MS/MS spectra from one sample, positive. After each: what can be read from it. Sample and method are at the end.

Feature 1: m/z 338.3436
strong (>30%): 338.3440 [C22H44NO+ (precursor)]
medium (5-30%): 336.2301 322.3116 [C21H40NO+ loss of CH4] 311.1948 303.3051 [C22H39+ loss of H2O + NH3] 260.9532 255.1886 254.9084 226.1934 192.9997 163.1475 [C12H19+ loss of C10H25NO] 153.1274 [C10H17O+ loss of C12H27N] 141.1152 123.1169 [C9H15+] 84.0803 [C5H10N+] 83.0848 [C6H11+]
Assignment: Ion formula probably C22H44NO+. A better scan would help confirm this. Elutes at 7.0 min.

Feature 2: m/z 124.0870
strong (>30%): 124.0866 [C6H10N3+ (precursor)]
medium (5-30%): 83.0592 [C4H7N2+ loss of C2H3N]
weak (<5%): 116.9740
Assignment: Ion formula probably C6H10N3+. Elutes at 7.0 min.

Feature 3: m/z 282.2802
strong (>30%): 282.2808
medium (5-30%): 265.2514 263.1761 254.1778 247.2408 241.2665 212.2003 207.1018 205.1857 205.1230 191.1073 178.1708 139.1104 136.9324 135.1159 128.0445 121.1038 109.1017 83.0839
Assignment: Likely formula C18H35NO ([M+H]+, ion C18H36NO+). Elutes at 7.1 min.

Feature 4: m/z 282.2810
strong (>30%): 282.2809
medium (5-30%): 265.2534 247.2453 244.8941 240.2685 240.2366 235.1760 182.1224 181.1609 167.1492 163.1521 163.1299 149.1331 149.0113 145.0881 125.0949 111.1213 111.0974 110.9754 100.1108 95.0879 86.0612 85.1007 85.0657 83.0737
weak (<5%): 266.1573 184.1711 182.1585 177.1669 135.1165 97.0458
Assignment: The ion is C18H36NO+. A better scan would help confirm this. Elutes at 7.1 min.

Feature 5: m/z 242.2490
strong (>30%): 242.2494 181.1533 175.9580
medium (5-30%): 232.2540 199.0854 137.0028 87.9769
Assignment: Ion formula probably C15H32NO+. A better scan would help confirm this. Elutes at 7.3 min.

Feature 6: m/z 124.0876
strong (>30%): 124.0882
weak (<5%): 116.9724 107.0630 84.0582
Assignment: Ion formula probably C6H10N3+. A better scan would help confirm this. Elutes at 7.4 min.

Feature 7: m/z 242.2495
strong (>30%): 242.2497 [C15H32NO+ (precursor)]
medium (5-30%): 85.1004 [C6H13+ loss of C9H19NO] 84.0809 [C5H10N+ loss of C10H22O]
weak (<5%): 214.1329 213.1292 162.0590 97.0982
Assignment: Ion formula probably C15H32NO+. A better scan would help confirm this. Elutes at 7.4 min.
Ranked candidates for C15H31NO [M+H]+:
- octapinol, CCCC(CCC)CC1CCN(CCO)CC1: 11%
- CCCCCCCCCC1CC(O)CC(C)N1: 7%
- other: 82%

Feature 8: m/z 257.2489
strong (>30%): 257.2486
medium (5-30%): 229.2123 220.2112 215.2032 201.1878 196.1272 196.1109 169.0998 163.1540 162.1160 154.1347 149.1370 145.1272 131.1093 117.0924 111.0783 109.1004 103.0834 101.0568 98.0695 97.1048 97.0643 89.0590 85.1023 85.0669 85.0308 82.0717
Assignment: Likely formula C16H32O2 ([M+H]+, ion C16H33O2+). Elutes at 7.5 min.

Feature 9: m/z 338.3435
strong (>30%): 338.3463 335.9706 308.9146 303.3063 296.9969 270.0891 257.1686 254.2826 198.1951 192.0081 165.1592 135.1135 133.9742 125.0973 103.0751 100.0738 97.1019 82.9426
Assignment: The ion is C22H44NO+. A better scan would help confirm this. Elutes at 7.6 min.

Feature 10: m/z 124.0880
strong (>30%): 124.0869 [C6H10N3+ (precursor)]
medium (5-30%): 116.9684 83.0598 [C4H7N2+ loss of C2H3N]
Assignment: Ion formula probably C6H10N3+. Elutes at 7.6 min.

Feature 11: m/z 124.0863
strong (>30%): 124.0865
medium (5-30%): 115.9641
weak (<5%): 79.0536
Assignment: Ion formula probably C6H10N3+. A better scan would help confirm this. Elutes at 7.7 min.

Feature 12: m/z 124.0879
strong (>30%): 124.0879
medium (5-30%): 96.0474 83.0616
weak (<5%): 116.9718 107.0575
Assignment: Ion formula probably C6H10N3+. A better scan would help confirm this. Elutes at 7.8 min.

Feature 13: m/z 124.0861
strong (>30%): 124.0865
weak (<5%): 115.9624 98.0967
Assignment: Ion formula probably C6H10N3+. A better scan would help confirm this. Elutes at 7.9 min.

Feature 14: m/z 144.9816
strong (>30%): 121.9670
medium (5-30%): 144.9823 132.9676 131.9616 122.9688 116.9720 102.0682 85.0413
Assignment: Likely inorganic or metal-containing ion. Elutes at 8.2 min.

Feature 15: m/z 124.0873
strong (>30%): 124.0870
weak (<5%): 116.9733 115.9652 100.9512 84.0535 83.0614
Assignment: The ion is C6H10N3+. Elutes at 8.2 min.

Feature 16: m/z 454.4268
strong (>30%): 454.4251 [C28H56NO3+ (precursor)] 436.4147 [C28H54NO2+ loss of H2O] 184.1323 [C10H18NO2+]
medium (5-30%): 438.4257 437.4188 436.3596 413.2695 408.4244 270.3162 [C18H40N+ loss of C10H16O3] 268.3000 [C18H38N+ loss of C10H18O3] 166.1184 85.1028
weak (<5%): 409.4333 185.1409 138.1275 90.9775
Assignment: The ion is C28H56NO3+. A better scan would help confirm this. Elutes at 8.2 min.

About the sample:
Organism: Homo sapiens
Mass spectrometer: impact
Time: day 0
Method: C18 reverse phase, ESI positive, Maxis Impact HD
Clinical group: healthy
Material: feces
Extract: ethanol-water (9:1)
Study: Malawi Legume Study
MassIVE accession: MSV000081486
